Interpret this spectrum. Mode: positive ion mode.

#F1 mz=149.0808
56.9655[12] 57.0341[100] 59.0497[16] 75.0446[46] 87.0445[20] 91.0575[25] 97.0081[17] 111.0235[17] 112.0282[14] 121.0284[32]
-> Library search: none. Formula: undetermined. Small ions: 87.0445 C4H7O2+, 75.0446 C3H7O2+, 59.0497 C3H7O+. Retention 0.3 min.

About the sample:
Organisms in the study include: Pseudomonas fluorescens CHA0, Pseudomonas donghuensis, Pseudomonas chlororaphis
Mass spectrometer: Q Exactive HF
Preparation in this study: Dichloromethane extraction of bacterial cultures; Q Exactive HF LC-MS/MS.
Sample metadata: extract: dichloromethane
Title: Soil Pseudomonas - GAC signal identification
